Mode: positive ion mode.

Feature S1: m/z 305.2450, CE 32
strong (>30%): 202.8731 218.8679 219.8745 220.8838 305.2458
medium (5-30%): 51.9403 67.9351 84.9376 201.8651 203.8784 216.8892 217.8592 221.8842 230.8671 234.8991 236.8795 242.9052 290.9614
The ion is C18H34NaO2+. This ion alone may not settle the call. Much of the strong signal is not assigned to this ion. The spectrum may be mixed. It comes off at 16.0 min.

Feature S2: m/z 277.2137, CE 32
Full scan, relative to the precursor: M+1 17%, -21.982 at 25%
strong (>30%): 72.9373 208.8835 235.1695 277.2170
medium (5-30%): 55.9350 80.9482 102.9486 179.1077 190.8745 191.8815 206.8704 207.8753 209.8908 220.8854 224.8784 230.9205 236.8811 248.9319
Ion formula probably C18H29O2+. It comes off at 15.9 min.

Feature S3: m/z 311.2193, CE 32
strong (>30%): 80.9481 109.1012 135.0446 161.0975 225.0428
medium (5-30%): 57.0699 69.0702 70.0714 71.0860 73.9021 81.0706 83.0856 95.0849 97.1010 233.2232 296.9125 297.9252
Likely siloxane background ion. A better scan would help confirm this. Confidence 0.93. The spectrum may be mixed. It comes off at 15.9 min.

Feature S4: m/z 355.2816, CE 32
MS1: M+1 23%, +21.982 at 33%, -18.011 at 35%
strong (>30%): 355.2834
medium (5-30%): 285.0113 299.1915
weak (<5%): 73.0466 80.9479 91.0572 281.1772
Likely siloxane background ion. A better scan would help confirm this. Confidence 0.93. It comes off at 15.9 min.

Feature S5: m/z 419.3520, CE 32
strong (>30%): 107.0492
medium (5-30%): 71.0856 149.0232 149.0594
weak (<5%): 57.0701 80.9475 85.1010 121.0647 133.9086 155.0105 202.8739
Likely formula C27H46O3 ([M+H]+, ion C27H47O3+). Confidence 0.97. The spectrum may be mixed. It comes off at 15.9 min.
Candidates for C27H46O3 [M+H]+, with the chance of each: octadecyl 3-(4-hydroxyphenyl)propanoate, CCCCCCCCCCCCCCCCCCOC(=O)CCc1ccc(O)cc1 (29%) | something else (71%)
Peaks: 149.0594 = C9H9O2+ | 121.0647 = C8H9O+ | 107.0492 = C7H7O+ | 71.0856 = C5H11+ | 57.0701 = C4H9+

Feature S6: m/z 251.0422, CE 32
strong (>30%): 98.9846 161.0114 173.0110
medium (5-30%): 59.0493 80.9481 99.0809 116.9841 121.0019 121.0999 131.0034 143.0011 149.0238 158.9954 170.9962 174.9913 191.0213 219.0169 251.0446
Likely metal adduct ion. Confidence 0.53. The spectrum may be mixed. It comes off at 15.9 min.

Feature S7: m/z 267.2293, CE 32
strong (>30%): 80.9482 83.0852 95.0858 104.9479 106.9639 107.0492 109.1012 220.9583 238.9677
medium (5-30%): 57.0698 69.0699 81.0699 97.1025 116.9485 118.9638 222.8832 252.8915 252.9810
Fragments with one fitting formula: 57.0698 C4H9+. The spectrum may be mixed. It comes off at 16.0 min.

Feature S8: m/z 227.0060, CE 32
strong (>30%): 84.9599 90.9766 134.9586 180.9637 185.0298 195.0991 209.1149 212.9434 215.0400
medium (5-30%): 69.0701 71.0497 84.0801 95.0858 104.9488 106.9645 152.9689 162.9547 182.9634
Losses from the precursor: C2H6O to 180.9637. The spectrum may be mixed. It comes off at 16.0 min.

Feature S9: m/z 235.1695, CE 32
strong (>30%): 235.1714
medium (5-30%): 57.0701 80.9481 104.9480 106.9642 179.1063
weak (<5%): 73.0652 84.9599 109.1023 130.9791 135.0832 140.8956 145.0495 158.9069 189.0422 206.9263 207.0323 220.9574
Losses from the precursor: C4H8 to 179.1063. Fragments with one fitting formula: 73.0652 C4H9O+, 57.0701 C4H9+. The spectrum may be mixed. It comes off at 16.0 min.

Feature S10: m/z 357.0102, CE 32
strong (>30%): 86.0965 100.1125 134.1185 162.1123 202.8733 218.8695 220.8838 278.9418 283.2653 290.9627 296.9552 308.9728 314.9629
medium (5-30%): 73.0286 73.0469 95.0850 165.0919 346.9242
Likely inorganic or metal-containing ion. Confidence 0.80. The spectrum may be mixed. It comes off at 16.0 min.

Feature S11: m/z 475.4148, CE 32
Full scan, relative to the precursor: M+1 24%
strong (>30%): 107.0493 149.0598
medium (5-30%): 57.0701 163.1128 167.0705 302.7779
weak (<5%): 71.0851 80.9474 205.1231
Likely octadecyl 3-(3-tert-butyl-4-hydroxyphenyl)propanoate, CCCCCCCCCCCCCCCCCCOC(=O)CCc1ccc(O)c(C(C)(C)C)c1 or a close isomer (C31H54O3, [M+H]+). Confidence 0.71. It comes off at 16.0 min.
Candidates for C31H54O3 [M+H]+, with the chance of each: octadecyl 3-(3-tert-butyl-4-hydroxyphenyl)propanoate, CCCCCCCCCCCCCCCCCCOC(=O)CCc1ccc(O)c(C(C)(C)C)c1 (71%) | tetradecyl 3-(3,5-ditert-butyl-4-hydroxyphenyl)propanoate, CCCCCCCCCCCCCCOC(=O)CCc1cc(C(C)(C)C)c(O)c(C(C)(C)C)c1 (4%) | something else (25%)
Peaks: 167.0705 = C9H11O3+ | 163.1128 = C11H15O+ | 149.0598 = C9H9O2+ | 107.0493 = C7H7O+ | 57.0701 = C4H9+

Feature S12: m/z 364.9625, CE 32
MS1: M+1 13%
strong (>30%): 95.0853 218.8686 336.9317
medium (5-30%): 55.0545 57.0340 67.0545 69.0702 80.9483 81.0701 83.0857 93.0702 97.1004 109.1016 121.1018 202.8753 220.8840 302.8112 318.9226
Likely inorganic or metal-containing ion. A better scan would help confirm this. Confidence 0.78. It comes off at 15.9 min.

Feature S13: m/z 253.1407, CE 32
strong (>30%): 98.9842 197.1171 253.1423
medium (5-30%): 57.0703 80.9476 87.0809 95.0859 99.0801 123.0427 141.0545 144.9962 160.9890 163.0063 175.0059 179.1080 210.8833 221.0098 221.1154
Ion formula probably C12H22NaO4+. Confidence 0.64. The spectrum may be mixed. It comes off at 16.0 min.
Candidates for C12H22O4 [M+Na]+, with the chance of each: Dodecanedioic acid, O=C(O)CCCCCCCCCCC(=O)O (40%) | something else (60%)
Peaks: 253.1423 = C12H22NaO4+ precursor | 221.1154 = C11H18NaO3+ (loss of CH4O) | 197.1171 = C11H17O3+ (loss of CH5NaO) | 141.0545 = C7H9O3+ | 123.0427 = C5H8NaO2+ | 99.0801 = C6H11O+ | 95.0859 = C7H11+ | 87.0809 = C5H11O+ | 57.0703 = C4H9+

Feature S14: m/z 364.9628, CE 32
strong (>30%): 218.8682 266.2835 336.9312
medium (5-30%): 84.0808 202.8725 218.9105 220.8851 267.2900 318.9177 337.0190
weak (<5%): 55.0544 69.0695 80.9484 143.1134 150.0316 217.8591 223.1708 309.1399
Likely inorganic or metal-containing ion. Confidence 0.80. The spectrum may be mixed. It comes off at 16.0 min.

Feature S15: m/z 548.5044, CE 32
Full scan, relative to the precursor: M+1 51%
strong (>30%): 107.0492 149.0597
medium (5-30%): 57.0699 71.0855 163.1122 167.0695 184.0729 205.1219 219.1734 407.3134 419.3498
Likely Irganox 1076, CCCCCCCCCCCCCCCCCCOC(=O)CCc1cc(C(C)(C)C)c(O)c(C(C)(C)C)c1 or a close isomer (C35H62O3, [M+NH4]+). Confidence 0.81. It comes off at 16.0 min.
Candidates for C35H62O3 [M+NH4]+, with the chance of each: Irganox 1076, CCCCCCCCCCCCCCCCCCOC(=O)CCc1cc(C(C)(C)C)c(O)c(C(C)(C)C)c1 (81%) | something else (19%)
Peaks: 205.1219 = C13H17O2+ | 167.0695 = C9H11O3+ | 163.1122 = C11H15O+ | 149.0597 = C9H9O2+ | 107.0492 = C7H7O+ | 71.0855 = C5H11+ | 57.0699 = C4H9+

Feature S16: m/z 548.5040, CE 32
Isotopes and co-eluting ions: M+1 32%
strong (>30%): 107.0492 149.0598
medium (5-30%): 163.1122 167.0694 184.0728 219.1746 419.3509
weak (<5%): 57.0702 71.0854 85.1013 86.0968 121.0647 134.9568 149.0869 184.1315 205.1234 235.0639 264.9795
Likely Irganox 1076, CCCCCCCCCCCCCCCCCCOC(=O)CCc1cc(C(C)(C)C)c(O)c(C(C)(C)C)c1 or a close isomer (C35H62O3, [M+NH4]+). Likely class: Fatty Acyls. Confidence 0.81. It comes off at 15.9 min.
Candidates for C35H62O3 [M+NH4]+, with the chance of each: Irganox 1076, CCCCCCCCCCCCCCCCCCOC(=O)CCc1cc(C(C)(C)C)c(O)c(C(C)(C)C)c1 (81%) | something else (19%)
Peaks: 419.3509 = C27H47O3+ | 219.1746 = C15H23O+ | 167.0694 = C9H11O3+ | 163.1122 = C11H15O+ | 149.0598 = C9H9O2+ | 107.0492 = C7H7O+ | 57.0702 = C4H9+

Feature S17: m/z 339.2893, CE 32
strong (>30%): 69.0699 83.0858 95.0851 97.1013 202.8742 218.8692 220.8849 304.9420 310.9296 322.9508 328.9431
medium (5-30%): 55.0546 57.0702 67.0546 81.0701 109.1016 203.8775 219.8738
Ion formula probably C21H39O3+. May be an in-source fragment. Much of the strong signal is not assigned to this ion. The spectrum may be mixed. It comes off at 15.9 min.

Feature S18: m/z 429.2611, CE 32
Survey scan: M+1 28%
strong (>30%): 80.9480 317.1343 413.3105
The ion is C24H38NaO5+. A better scan would help confirm this. It comes off at 15.8 min.

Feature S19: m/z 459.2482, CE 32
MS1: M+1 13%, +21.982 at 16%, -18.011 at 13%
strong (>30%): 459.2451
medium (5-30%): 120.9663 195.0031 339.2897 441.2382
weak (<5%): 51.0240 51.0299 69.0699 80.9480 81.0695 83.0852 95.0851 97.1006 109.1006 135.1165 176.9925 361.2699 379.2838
Losses from the precursor: H2O to 441.2382. Fragments with one fitting formula: 135.1165 C10H15+, 95.0851 C7H11+, 83.0852 C6H11+, 81.0695 C6H9+, 69.0699 C5H9+. It comes off at 15.9 min.

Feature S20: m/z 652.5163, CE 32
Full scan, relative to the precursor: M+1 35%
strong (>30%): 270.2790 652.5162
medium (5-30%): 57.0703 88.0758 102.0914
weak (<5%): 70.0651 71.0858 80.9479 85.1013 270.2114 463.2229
Ranked ion formulas (unconfirmed): C38H70NO7+ (72% of fragment height). Fragments with one fitting formula: 102.0914 C5H12NO+, 88.0758 C4H10NO+, 57.0703 C4H9+. It comes off at 15.9 min.

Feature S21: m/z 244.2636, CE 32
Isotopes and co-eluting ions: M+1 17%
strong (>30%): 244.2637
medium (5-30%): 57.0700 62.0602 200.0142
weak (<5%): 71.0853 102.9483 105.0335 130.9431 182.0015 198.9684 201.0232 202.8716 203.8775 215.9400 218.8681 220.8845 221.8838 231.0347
Likely formula C15H33NO ([M+H]+, ion C15H34NO+). It comes off at 15.9 min.

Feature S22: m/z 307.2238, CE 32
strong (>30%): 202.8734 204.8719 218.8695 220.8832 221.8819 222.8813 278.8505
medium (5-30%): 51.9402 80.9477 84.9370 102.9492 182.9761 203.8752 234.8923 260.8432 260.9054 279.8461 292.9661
Ion formula probably C17H32NaO3+. This ion alone may not settle the call. Much of the strong signal is not assigned to this ion. The spectrum may be mixed. It comes off at 16.0 min.

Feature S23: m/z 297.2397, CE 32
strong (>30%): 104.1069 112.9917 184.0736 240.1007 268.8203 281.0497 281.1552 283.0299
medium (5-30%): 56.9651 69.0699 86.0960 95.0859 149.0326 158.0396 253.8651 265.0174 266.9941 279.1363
Fragments with one fitting formula: 104.1069 C5H14NO+, 95.0859 C7H11+, 86.0960 C5H12N+, 69.0699 C5H9+. The spectrum may be mixed. It comes off at 15.8 min.

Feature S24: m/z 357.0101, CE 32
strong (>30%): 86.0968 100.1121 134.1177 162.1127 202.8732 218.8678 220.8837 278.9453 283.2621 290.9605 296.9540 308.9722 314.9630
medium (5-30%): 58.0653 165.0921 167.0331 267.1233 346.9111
Likely inorganic or metal-containing ion. Confidence 0.80. It comes off at 15.8 min.

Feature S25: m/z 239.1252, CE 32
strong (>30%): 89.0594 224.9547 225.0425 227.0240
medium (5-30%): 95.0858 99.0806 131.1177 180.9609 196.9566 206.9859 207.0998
Likely metal adduct ion. Confidence 0.92. The spectrum may be mixed. It comes off at 15.9 min.

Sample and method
Organism or sample type: Homo sapiens
Acquired on: Thermo Q Exactive HF-X Orbitrap
Study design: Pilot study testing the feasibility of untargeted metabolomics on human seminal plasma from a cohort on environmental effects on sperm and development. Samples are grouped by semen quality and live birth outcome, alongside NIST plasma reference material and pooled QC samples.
Birth outcome: Live birth
Clinical group: normal semen quality
Material: seminal plasma
Run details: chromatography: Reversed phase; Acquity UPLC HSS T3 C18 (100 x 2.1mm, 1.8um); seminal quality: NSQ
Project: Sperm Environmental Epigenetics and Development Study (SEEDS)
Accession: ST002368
